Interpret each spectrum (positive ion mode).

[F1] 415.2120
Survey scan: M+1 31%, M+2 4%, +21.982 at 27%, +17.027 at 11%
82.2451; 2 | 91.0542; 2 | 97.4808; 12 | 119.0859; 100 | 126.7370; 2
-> Best ion formula, uncertain: C24H31O6+. Confidence 0.70. Retention 5.8 min. Collision energy 25.
Annotated peaks: 119.0859 C9H11+
Possible structures for C24H30O6 [M+H]+ (probability): 0.18 Dimethyldibenzylidene sorbitol, Cc1ccc(C2OC3COC(c4ccc(C)c(C)c4)OC3C(C(O)CO)O2)cc1C; 0.08 CCc1ccc(C2OC3COC(c4ccc(CC)cc4)OC3C(C(O)CO)O2)cc1; 0.05 Cc1ccc(C2OC3COC(c4ccc(C)cc4C)OC3C(C(O)CO)O2)c(C)c1; 0.03 Cc1ccc(C2OCC(C(O)C(O)C3COC(c4ccc(C)c(C)c4)O3)O2)cc1C; 0.03 Cc1cc(C)cc(C2OC3COC(c4cc(C)cc(C)c4)OC3C(C(O)CO)O2)c1; 0.63 something else

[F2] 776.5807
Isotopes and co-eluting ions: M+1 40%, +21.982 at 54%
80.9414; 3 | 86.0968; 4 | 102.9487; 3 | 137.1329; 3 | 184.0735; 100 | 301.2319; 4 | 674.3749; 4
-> A weak lead: PC 34:1;O, C42H82NO9P, [M+H]+. Confidence 0.51. Retention 5.8 min. Collision energy 25.
Annotated peaks: 86.0968 C5H12N+; 184.0735 C5H15NO4P+

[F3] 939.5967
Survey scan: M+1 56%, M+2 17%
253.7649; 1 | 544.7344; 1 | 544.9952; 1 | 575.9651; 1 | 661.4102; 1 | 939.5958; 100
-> Best ion formula, uncertain: C56H84NaO10+. A better scan would help confirm this. Retention 5.8 min. Collision energy 25.

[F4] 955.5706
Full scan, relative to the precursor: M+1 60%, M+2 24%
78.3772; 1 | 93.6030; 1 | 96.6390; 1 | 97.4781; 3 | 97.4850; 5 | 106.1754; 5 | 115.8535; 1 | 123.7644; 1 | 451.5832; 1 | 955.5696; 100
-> Best ion formula, uncertain: C56H84KO10+. Another ion of the same compound would help confirm this. Retention 5.8 min. Collision energy 25.

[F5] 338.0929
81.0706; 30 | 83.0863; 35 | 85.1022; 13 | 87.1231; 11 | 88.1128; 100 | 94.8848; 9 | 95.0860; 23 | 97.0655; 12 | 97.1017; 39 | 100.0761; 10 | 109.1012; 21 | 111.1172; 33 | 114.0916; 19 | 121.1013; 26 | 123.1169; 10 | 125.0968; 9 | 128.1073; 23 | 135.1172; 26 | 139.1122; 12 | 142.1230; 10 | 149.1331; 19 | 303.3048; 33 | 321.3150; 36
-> By mass alone: 139.1122 C9H15O+, 135.1172 C10H15+, 128.1073 C7H14NO+, 125.0968 C8H13O+, 121.1013 C9H13+, 114.0916 C6H12NO+, 111.1172 C8H15+, 100.0761 C5H10NO+, 97.1017 C7H13+, 97.0655 C6H9O+, 95.0860 C7H11+, 88.1128 C5H14N+, 83.0863 C6H11+, 81.0706 C6H9+. No formula scored well. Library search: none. The spectrum may be mixed. Retention 5.8 min. Collision energy 25.

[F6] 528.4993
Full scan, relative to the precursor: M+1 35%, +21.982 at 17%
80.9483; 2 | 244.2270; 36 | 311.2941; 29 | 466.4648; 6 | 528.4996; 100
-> Best ion formula, uncertain: C32H66NO4+. A better scan would help confirm this. Retention 5.8 min. Collision energy 25.

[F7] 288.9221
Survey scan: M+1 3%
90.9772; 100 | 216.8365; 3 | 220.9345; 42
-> Reads as inorganic or metal-containing ion. A better scan would help confirm this. Confidence 0.78. Retention 5.8 min. Collision energy 25.

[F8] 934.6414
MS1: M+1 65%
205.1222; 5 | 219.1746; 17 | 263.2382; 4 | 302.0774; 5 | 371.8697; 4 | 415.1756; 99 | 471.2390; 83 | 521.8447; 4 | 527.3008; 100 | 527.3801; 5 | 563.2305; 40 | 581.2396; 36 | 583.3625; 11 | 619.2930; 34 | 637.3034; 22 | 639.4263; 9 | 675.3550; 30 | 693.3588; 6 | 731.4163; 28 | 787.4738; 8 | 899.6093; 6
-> Best ion formula, uncertain: C56H88NO10+. Retention 5.8 min. Collision energy 25.

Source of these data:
Organism: Homo sapiens
MS platform: Thermo Q Exactive Orbitrap
Sample: genotype: STBD1 knockdown (shSTBD1); material: renal cancer cells; medium: DMEM with 10% fetal bovine serum; strain: RCC4; method: positive ion mode; extract: methanol-chloroform lipid extraction
Dataset: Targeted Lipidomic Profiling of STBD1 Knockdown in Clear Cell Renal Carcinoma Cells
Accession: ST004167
